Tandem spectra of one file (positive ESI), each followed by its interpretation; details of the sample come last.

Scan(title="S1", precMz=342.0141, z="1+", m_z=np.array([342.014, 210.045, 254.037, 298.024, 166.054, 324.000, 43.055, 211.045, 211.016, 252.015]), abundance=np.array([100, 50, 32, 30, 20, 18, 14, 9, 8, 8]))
Mass differences fit CO2 to 298.024. By mass alone: 43.055 C3H7+. No confident formula. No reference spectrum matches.

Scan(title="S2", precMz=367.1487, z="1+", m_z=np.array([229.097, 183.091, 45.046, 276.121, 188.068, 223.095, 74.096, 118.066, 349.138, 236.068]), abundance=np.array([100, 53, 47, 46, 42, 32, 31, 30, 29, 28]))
Best ion formula, uncertain: C17H23N2O7+.
Fragment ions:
- 349.138: C17H21N2O6+ (loss of H2O)
- 276.121: C15H18NO4+ (loss of C2H5NO3)
- 229.097: C13H13N2O2+ (loss of C4H10O5)
- 223.095: C12H15O4+ (loss of C5H8N2O3)
- 183.091: C12H11N2+ (loss of C5H12O7)
- 118.066: C8H8N+
- 74.096: C4H12N+

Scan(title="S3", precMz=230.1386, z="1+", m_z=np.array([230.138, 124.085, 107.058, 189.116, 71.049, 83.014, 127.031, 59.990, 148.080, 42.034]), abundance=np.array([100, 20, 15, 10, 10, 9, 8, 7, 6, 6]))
Best ion formula, uncertain: C11H20NO4+. Possibly formed in the source.

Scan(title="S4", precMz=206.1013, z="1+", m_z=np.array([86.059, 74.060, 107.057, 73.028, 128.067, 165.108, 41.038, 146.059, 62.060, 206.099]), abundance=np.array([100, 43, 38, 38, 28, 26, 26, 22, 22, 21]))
Best ion formula, uncertain: C8H16NO5+.
Fragment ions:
- 86.059: C4H8NO+ (loss of C4H8O4)
- 74.060: C3H8NO+ (loss of C5H8O4)
- 73.028: C3H5O2+ (loss of C5H11NO3)
- 62.060: C2H8NO+ (loss of C6H8O4)
- 41.038: C3H5+ (loss of C5H11NO5)

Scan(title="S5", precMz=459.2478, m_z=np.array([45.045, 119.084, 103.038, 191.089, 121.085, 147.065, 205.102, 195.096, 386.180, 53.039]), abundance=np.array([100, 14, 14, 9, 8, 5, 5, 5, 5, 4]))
By mass alone: 121.085 C5H13O3+, 103.038 C4H7O3+. No confident formula. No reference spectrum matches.

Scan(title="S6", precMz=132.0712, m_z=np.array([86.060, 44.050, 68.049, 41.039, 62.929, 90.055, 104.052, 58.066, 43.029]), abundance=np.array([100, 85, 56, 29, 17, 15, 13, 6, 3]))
By mass alone: 58.066 C3H8N+. No confident formula. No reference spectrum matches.

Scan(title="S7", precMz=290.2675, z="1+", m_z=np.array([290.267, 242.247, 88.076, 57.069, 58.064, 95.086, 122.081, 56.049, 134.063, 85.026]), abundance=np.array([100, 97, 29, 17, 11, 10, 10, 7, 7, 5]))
Likely formula C16H35NO3 ([M+H]+, ion C16H36NO3+).
Structure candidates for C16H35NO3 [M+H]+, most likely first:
- N,N-bis(2-hydroxyethyl)dodecan-1-amine oxide, CCCCCCCCCCCC[N+]([O-])(CCO)CCO (0.49)
- other (0.51)
Fragment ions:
- 290.267: C16H36NO3+ precursor
- 242.247: C15H32NO+ (loss of CH4O2)
- 122.081: C4H12NO3+ (loss of C12H24)
- 95.086: C7H11+ (loss of C9H25NO3)
- 88.076: C4H10NO+
- 58.064: C3H8N+
- 57.069: C4H9+
- 56.049: C3H6N+

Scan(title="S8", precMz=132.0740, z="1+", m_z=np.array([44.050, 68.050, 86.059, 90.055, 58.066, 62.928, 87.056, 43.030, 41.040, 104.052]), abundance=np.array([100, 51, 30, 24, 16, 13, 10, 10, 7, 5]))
By mass alone: 58.066 C3H8N+. No confident formula. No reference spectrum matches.

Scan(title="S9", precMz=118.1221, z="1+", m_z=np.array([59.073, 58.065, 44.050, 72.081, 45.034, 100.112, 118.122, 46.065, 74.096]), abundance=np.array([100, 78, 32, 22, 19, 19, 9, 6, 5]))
Likely N,N-Diethylethanolamine, CCN(CC)CCO (C6H15NO, [M+H]+). Class: Organonitrogen compounds.
Structure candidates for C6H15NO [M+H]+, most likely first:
- N,N-Diethylethanolamine, CCN(CC)CCO (0.80)
- other (0.20)
Fragment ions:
- 118.122: C6H16NO+ precursor
- 100.112: C6H14N+ (loss of H2O)
- 74.096: C4H12N+ (loss of C2H4O)
- 72.081: C4H10N+ (loss of C2H6O)
- 58.065: C3H8N+ (loss of C3H8O)
- 46.065: C2H8N+ (loss of C4H8O)
- 45.034: C2H5O+ (loss of C4H11N)
- 44.050: C2H6N+ (loss of C4H10O)

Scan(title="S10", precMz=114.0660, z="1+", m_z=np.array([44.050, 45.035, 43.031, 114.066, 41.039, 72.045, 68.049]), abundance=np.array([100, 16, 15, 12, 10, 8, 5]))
Tentatively Creatinine, CN1CC(=O)NC1=N (C4H7N3O, [M+H]+).
Structure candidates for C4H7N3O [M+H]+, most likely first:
- Creatinine, CN1CC(=O)NC1=N (0.68)
- other (0.32)
Fragment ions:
- 114.066: C4H8N3O+ precursor
- 72.045: C3H6NO+ (loss of CH2N2)
- 45.035: C2H5O+ (loss of C2H3N3)
- 44.050: C2H6N+ (loss of C2H2N2O)
- 41.039: C3H5+ (loss of CH3N3O)

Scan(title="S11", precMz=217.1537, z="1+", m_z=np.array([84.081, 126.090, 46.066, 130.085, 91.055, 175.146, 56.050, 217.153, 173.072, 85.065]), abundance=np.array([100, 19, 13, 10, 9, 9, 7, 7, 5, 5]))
Tentatively N2-acetyl,N6,N6-dimethyllysine, CC(=O)NC(CCCCN(C)C)C(=O)O (C10H20N2O3, [M+H]+).
Structure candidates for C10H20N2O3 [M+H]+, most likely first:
- N2-acetyl,N6,N6-dimethyllysine, CC(=O)NC(CCCCN(C)C)C(=O)O (0.66)
- other (0.34)
Fragment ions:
- 217.153: C10H21N2O3+ precursor
- 175.146: C8H19N2O2+ (loss of C2H2O)
- 130.085: C6H12NO2+ (loss of C4H9NO)
- 91.055: C7H7+ (loss of C3H14N2O3)
- 85.065: C5H9O+ (loss of C5H12N2O2)
- 84.081: C5H10N+ (loss of C5H11NO3)
- 56.050: C3H6N+ (loss of C7H15NO3)
- 46.066: C2H8N+ (loss of C8H13NO3)

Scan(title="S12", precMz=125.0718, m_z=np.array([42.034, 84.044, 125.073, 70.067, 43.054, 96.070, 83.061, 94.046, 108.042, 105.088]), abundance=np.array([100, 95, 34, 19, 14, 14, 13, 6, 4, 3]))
Best ion formula, uncertain: C6H9N2O+. A better scan would help confirm this.
Fragment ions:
- 84.044: C4H6NO+ (loss of C2H3N)
- 83.061: C4H7N2+ (loss of C2H2O)
- 70.067: C4H8N+ (loss of C2HNO)
- 43.054: C3H7+ (loss of C3H2N2O)
- 42.034: C2H4N+ (loss of C4H5NO)

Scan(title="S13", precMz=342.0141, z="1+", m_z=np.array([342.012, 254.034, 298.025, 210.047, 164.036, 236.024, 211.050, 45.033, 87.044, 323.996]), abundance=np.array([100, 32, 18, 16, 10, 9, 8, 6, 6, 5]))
Mass differences fit CO2 to 298.025. By mass alone: 87.044 C4H7O2+, 45.033 C2H5O+. No confident formula. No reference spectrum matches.

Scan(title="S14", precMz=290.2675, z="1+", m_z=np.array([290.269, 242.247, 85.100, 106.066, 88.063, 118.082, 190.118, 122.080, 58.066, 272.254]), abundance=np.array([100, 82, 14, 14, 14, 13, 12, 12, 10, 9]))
Likely formula C16H35NO3 ([M+H]+, ion C16H36NO3+).
Fragment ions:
- 290.269: C16H36NO3+ precursor
- 242.247: C15H32NO+ (loss of CH4O2)
- 122.080: C4H12NO3+ (loss of C12H24)
- 85.100: C6H13+
- 58.066: C3H8N+

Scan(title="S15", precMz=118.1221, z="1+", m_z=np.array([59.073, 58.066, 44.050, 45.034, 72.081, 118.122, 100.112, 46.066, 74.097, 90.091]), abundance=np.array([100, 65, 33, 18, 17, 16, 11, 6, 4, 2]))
Likely N,N-Diethylethanolamine, CCN(CC)CCO (C6H15NO, [M+H]+).
Structure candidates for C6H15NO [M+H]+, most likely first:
- N,N-Diethylethanolamine, CCN(CC)CCO (0.80)
- other (0.20)
Fragment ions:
- 118.122: C6H16NO+ precursor
- 100.112: C6H14N+ (loss of H2O)
- 72.081: C4H10N+ (loss of C2H6O)
- 58.066: C3H8N+ (loss of C3H8O)
- 46.066: C2H8N+ (loss of C4H8O)
- 45.034: C2H5O+ (loss of C4H11N)
- 44.050: C2H6N+ (loss of C4H10O)

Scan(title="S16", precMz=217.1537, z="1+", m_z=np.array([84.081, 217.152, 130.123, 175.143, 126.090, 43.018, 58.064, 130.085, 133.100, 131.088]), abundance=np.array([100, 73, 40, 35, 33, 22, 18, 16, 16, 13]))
Tentatively N2-acetyl,N6,N6-dimethyllysine, CC(=O)NC(CCCCN(C)C)C(=O)O (C10H20N2O3, [M+H]+).
Structure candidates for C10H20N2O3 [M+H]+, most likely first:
- N2-acetyl,N6,N6-dimethyllysine, CC(=O)NC(CCCCN(C)C)C(=O)O (0.68)
- other (0.32)
Fragment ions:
- 217.152: C10H21N2O3+ precursor
- 175.143: C8H19N2O2+ (loss of C2H2O)
- 130.123: C7H16NO+ (loss of C3H5NO2)
- 130.085: C6H12NO2+ (loss of C4H9NO)
- 126.090: C7H12NO+ (loss of C3H9NO2)
- 84.081: C5H10N+ (loss of C5H11NO3)
- 58.064: C3H8N+ (loss of C7H13NO3)
- 43.018: C2H3O+ (loss of C8H18N2O2)

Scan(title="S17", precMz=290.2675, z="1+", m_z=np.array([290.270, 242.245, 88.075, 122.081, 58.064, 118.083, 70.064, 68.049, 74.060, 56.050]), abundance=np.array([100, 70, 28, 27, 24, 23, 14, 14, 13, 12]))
Likely formula C16H35NO3 ([M+H]+, ion C16H36NO3+).
Structure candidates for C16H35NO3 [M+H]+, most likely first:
- 2-[2-hydroxyethyl(3-nonoxypropyl)amino]ethanol, CCCCCCCCCOCCCN(CCO)CCO (0.13)
- other (0.87)
Fragment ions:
- 290.270: C16H36NO3+ precursor
- 242.245: C15H32NO+ (loss of CH4O2)
- 122.081: C4H12NO3+ (loss of C12H24)
- 88.075: C4H10NO+
- 74.060: C3H8NO+
- 70.064: C4H8N+
- 68.049: C4H6N+
- 58.064: C3H8N+
- 56.050: C3H6N+

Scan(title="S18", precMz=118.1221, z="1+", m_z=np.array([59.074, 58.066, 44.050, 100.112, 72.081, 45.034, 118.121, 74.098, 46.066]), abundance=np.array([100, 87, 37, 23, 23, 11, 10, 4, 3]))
Likely N,N-Diethylethanolamine, CCN(CC)CCO (C6H15NO, [M+H]+).
Structure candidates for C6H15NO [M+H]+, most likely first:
- N,N-Diethylethanolamine, CCN(CC)CCO (0.80)
- other (0.20)
Fragment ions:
- 118.121: C6H16NO+ precursor
- 100.112: C6H14N+ (loss of H2O)
- 72.081: C4H10N+ (loss of C2H6O)
- 58.066: C3H8N+ (loss of C3H8O)
- 45.034: C2H5O+ (loss of C4H11N)
- 44.050: C2H6N+ (loss of C4H10O)

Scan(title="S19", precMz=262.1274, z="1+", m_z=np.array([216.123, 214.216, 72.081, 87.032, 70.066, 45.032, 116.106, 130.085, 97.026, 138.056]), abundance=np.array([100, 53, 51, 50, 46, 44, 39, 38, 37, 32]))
Ion formula C11H20NO6+; adduct and structure open. Class: Carboxylic acids and derivatives. A better scan would help confirm this.
Structure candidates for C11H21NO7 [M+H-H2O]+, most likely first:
- N-(1-Deoxy-1-fructosyl)valine, CC(C)C(NCC1(O)OC(CO)C(O)C1O)C(=O)O (0.14)
- CC(C)C(NCC(=O)C(O)C(O)C(O)CO)C(=O)O (0.09)
- N-(1-deoxy-fructopyranos-1-yl)-valine betaine, CC(C)C(NCC1(O)OCC(O)C(O)C1O)C(=O)O (0.04)
- other (0.73)
Fragment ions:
- 216.123: C10H18NO4+ (loss of CH2O2)
- 138.056: C7H8NO2+ (loss of C4H12O4)
- 130.085: C6H12NO2+ (loss of C5H8O4)
- 116.106: C6H14NO+ (loss of C5H6O5)
- 72.081: C4H10N+ (loss of C7H10O6)
- 70.066: C4H8N+ (loss of C7H12O6)
- 45.032: C2H5O+

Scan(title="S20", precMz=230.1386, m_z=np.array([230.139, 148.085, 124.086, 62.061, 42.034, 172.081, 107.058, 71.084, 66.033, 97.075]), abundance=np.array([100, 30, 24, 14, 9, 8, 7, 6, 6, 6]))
Best ion formula, uncertain: C12H16N5+. The call may need more than this one scan.

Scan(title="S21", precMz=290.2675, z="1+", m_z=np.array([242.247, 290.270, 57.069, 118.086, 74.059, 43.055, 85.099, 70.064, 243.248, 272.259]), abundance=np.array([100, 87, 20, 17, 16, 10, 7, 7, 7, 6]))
Likely formula C16H35NO3 ([M+H]+, ion C16H36NO3+).
Structure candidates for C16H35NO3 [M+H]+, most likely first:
- N,N-bis(2-hydroxyethyl)dodecan-1-amine oxide, CCCCCCCCCCCC[N+]([O-])(CCO)CCO (0.49)
- other (0.51)
Fragment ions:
- 290.270: C16H36NO3+ precursor
- 272.259: C16H34NO2+ (loss of H2O)
- 242.247: C15H32NO+ (loss of CH4O2)
- 118.086: C5H12NO2+ (loss of C11H24O)
- 74.059: C3H8NO+
- 70.064: C4H8N+
- 57.069: C4H9+
- 43.055: C3H7+

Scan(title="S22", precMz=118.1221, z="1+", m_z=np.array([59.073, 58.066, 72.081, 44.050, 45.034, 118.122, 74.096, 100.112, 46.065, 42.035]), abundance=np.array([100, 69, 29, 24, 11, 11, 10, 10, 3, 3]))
Likely N,N-Diethylethanolamine, CCN(CC)CCO (C6H15NO, [M+H]+). Class: Organonitrogen compounds.
Structure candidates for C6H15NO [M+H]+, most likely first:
- N,N-Diethylethanolamine, CCN(CC)CCO (0.80)
- other (0.20)
Fragment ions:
- 118.122: C6H16NO+ precursor
- 100.112: C6H14N+ (loss of H2O)
- 74.096: C4H12N+ (loss of C2H4O)
- 72.081: C4H10N+ (loss of C2H6O)
- 58.066: C3H8N+ (loss of C3H8O)
- 45.034: C2H5O+ (loss of C4H11N)
- 44.050: C2H6N+ (loss of C4H10O)

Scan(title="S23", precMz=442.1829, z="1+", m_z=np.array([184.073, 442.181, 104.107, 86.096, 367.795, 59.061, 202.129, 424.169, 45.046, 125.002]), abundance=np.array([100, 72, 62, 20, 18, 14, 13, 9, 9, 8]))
Best ion formula, uncertain: C17H33NO10P+.
Fragment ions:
- 442.181: C17H33NO10P+ precursor
- 424.169: C17H31NO9P+ (loss of H2O)
- 184.073: C5H15NO4P+
- 104.107: C5H14NO+
- 86.096: C5H12N+

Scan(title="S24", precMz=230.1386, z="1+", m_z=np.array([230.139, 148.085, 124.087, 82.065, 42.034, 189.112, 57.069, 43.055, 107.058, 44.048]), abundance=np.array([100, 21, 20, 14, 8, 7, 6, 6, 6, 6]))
Ion formula C12H16N5+; adduct and structure open. Class: Diazines.
Fragment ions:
- 230.139: C12H16N5+ precursor
- 189.112: C10H13N4+ (loss of C2H3N)
- 124.087: C6H10N3+ (loss of C6H6N2)
- 82.065: C5H8N+ (loss of C7H8N4)
- 57.069: C4H9+ (loss of C8H7N5)
- 43.055: C3H7+ (loss of C9H9N5)
- 42.034: C2H4N+ (loss of C10H12N4)

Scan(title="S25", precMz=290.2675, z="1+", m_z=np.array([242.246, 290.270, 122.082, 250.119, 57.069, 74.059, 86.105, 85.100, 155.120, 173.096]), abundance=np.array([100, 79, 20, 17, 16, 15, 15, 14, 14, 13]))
Best ion formula, uncertain: C16H36NO3+.
Structure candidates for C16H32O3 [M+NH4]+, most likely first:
- hydroxyhexadecanoate, CCCCCCCCCCCCCCC(O)C(=O)O (0.13)
- other (0.87)
Fragment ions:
- 290.270: C16H36NO3+ precursor
- 242.246: C15H32NO+ (loss of CH4O2)
- 122.082: C4H12NO3+ (loss of C12H24)
- 85.100: C6H13+
- 74.059: C3H8NO+
- 57.069: C4H9+

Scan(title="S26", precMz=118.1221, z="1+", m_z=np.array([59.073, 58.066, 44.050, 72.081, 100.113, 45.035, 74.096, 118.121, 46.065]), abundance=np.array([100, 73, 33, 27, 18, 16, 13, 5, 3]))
Likely N,N-Diethylethanolamine, CCN(CC)CCO (C6H15NO, [M+H]+).
Structure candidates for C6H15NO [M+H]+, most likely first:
- N,N-Diethylethanolamine, CCN(CC)CCO (0.80)
- other (0.20)
Fragment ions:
- 118.121: C6H16NO+ precursor
- 100.113: C6H14N+ (loss of H2O)
- 74.096: C4H12N+ (loss of C2H4O)
- 72.081: C4H10N+ (loss of C2H6O)
- 58.066: C3H8N+ (loss of C3H8O)
- 45.035: C2H5O+ (loss of C4H11N)
- 44.050: C2H6N+ (loss of C4H10O)

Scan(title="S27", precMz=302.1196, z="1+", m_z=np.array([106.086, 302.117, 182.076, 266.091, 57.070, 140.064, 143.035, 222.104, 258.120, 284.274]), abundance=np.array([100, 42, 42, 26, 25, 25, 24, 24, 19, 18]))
Ion formula C11H21NNaO7+; adduct and structure open. This ion alone may not settle the call.

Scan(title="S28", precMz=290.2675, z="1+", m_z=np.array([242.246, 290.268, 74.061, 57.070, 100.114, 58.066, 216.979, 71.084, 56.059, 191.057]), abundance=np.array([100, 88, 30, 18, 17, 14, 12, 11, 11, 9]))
Likely formula C16H35NO3 ([M+H]+, ion C16H36NO3+).
Fragment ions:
- 290.268: C16H36NO3+ precursor
- 242.246: C15H32NO+ (loss of CH4O2)
- 74.061: C3H8NO+
- 71.084: C5H11+
- 58.066: C3H8N+
- 57.070: C4H9+

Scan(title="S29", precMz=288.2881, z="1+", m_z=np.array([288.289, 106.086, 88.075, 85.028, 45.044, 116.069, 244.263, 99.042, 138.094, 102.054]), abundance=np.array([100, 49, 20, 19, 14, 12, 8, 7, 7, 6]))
Best ion formula, uncertain: C17H38NO2+.
Fragment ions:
- 288.289: C17H38NO2+ precursor
- 244.263: C15H34NO+ (loss of C2H4O)
- 106.086: C4H12NO2+ (loss of C13H26)
- 88.075: C4H10NO+

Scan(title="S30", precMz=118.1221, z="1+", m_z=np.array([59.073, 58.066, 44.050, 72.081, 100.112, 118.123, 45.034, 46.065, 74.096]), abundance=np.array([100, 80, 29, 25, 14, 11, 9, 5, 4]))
Likely N,N-Diethylethanolamine, CCN(CC)CCO (C6H15NO, [M+H]+).
Structure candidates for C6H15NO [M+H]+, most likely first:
- N,N-Diethylethanolamine, CCN(CC)CCO (0.80)
- other (0.20)
Fragment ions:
- 118.123: C6H16NO+ precursor
- 100.112: C6H14N+ (loss of H2O)
- 74.096: C4H12N+ (loss of C2H4O)
- 72.081: C4H10N+ (loss of C2H6O)
- 58.066: C3H8N+ (loss of C3H8O)
- 46.065: C2H8N+ (loss of C4H8O)
- 45.034: C2H5O+ (loss of C4H11N)
- 44.050: C2H6N+ (loss of C4H10O)

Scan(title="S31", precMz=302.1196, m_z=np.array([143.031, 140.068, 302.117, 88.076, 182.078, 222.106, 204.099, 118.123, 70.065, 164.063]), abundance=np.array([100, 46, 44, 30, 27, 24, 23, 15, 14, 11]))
Likely formula C11H21NO7 ([M+Na]+, ion C11H21NNaO7+).
Fragment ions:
- 182.078: C7H13NNaO3+ (loss of C4H8O4)
- 143.031: C4H8NaO4+ (loss of C7H13NO3)
- 140.068: C5H11NNaO2+ (loss of C6H10O5)
- 118.123: C6H16NO+ (loss of C5H5NaO6)
- 88.076: C4H10NO+
- 70.065: C4H8N+

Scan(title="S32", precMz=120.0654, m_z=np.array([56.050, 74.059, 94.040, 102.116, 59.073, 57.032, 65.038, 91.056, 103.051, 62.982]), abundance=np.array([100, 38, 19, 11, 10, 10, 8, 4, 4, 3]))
Tentatively threonine, CC(O)C(N)C(=O)O (C4H9NO3, [M+H]+).
Structure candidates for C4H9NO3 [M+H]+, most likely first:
- threonine, CC(O)C(N)C(=O)O (0.59)
- N-(1,1-dihydroxypropan-2-yl)formamide, CC(NC=O)C(O)O (0.04)
- N-(1,2-dihydroxypropyl)formamide, CC(O)C(O)NC=O (0.03)
- other (0.34)
Fragment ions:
- 74.059: C3H8NO+ (loss of CH2O2)
- 57.032: C3H5O+ (loss of CH5NO2)
- 56.050: C3H6N+ (loss of CH2O2 + H2O)

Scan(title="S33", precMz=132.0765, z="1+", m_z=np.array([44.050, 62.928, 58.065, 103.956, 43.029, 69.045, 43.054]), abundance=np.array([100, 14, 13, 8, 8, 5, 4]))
Tentatively Creatine, CN(CC(=O)O)C(=N)N (C4H9N3O2, [M+H]+).
Structure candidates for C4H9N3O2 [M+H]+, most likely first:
- Creatine, CN(CC(=O)O)C(=N)N (0.59)
- 2-carbamimidamidopropanoic acid, CC(NC(=N)N)C(=O)O (0.04)
- other (0.37)
Fragment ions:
- 69.045: C3H5N2+ (loss of CH5NO2)
- 58.065: C3H8N+ (loss of CH2N2O2)
- 44.050: C2H6N+ (loss of C2H4N2O2)

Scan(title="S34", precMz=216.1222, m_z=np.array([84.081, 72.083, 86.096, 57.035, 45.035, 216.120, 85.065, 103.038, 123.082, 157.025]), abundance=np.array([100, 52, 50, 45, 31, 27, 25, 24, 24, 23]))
Best ion formula, uncertain: C10H18NO4+.
Fragment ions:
- 103.038: C4H7O3+ (loss of C6H11NO)
- 86.096: C5H12N+ (loss of C5H6O4)
- 85.065: C5H9O+ (loss of C5H9NO3)
- 84.081: C5H10N+ (loss of C5H8O4)
- 57.035: C3H5O+ (loss of C7H13NO3)
- 45.035: C2H5O+ (loss of C8H13NO3)

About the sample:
Species: Homo sapiens
Mass spectrometer: 6545 Q-TOF LC/MS
Study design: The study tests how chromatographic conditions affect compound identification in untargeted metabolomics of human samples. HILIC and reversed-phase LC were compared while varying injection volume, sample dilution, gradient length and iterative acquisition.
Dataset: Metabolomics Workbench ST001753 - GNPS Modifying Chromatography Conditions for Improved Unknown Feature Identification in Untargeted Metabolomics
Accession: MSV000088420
